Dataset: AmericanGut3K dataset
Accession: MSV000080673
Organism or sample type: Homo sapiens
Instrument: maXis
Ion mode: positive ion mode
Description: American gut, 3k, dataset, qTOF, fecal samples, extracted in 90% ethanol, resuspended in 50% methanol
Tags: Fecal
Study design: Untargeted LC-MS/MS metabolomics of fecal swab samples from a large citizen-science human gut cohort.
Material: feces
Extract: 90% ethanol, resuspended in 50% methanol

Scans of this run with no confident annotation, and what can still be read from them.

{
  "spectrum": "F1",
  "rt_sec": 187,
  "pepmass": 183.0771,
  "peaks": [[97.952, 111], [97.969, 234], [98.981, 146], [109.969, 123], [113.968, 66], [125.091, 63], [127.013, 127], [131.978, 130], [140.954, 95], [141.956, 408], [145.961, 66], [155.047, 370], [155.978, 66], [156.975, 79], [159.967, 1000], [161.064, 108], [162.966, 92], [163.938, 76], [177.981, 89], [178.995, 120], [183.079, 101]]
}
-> Tentative composition C6H16O4P+. Some main peaks are unassigned, so the spectrum may be mixed.

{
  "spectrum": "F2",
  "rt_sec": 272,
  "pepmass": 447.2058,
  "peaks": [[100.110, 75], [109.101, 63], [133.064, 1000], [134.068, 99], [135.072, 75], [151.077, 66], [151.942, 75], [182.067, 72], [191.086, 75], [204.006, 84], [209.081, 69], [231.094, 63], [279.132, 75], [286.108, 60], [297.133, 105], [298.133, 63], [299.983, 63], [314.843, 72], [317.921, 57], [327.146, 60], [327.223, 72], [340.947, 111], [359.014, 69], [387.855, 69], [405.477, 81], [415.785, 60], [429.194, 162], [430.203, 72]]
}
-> Neutral losses: H2O to 429.194. Small ions: 109.101 C8H13+. No confident formula. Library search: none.

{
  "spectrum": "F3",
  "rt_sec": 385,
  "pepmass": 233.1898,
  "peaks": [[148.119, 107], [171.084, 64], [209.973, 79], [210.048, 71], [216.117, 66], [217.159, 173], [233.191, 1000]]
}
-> Ion C16H25O+, likely [M+H]+ of C16H24O; structure open.

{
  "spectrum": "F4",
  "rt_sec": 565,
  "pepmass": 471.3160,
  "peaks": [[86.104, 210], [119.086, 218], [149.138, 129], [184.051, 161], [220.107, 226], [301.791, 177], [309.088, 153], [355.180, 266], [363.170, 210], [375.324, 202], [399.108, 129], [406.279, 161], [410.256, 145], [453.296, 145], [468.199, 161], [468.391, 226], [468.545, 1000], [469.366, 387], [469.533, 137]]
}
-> Small ions: 149.138 C5H17N4O+, 119.086 C9H11+. No confident formula. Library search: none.
